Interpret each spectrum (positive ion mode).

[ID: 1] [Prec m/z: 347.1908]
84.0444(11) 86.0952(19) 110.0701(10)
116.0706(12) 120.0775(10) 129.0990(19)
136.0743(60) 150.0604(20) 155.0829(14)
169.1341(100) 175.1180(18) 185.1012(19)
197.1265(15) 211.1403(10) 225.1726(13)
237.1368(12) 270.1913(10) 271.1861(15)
Small ions: 169.1341 C9H17N2O+, 116.0706 C5H10NO2+, 86.0952 C5H12N+, 84.0444 C4H6NO+. Possible markers: 86.0952 (leucine or isoleucine immonium). Formula: undetermined. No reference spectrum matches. Elutes at 2.6 min.

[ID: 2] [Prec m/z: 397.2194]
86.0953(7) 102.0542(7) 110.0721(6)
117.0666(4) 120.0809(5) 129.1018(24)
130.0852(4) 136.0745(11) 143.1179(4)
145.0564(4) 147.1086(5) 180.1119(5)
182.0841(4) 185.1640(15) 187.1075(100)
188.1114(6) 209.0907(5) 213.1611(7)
Small ions: 102.0542 C4H8NO2+, 86.0953 C5H12N+. Formula: undetermined. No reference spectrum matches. Elutes at 2.6 min.

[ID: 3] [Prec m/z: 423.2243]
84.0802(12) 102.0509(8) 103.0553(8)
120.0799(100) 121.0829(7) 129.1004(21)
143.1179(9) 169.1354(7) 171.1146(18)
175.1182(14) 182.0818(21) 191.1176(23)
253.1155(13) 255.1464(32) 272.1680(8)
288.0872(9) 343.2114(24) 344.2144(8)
Small ions: 84.0802 C5H10N+. Formula: undetermined. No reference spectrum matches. Elutes at 2.7 min.

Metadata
Species: Mus musculus
MS platform: maXis
Background: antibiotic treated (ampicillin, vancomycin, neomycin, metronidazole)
Material: stomach
Health: healthy
Extract: methanol-water (7:3)
Treatment: vehicle gavage
Method: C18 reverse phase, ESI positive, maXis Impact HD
Title: Antibiotic Mice All Tissue
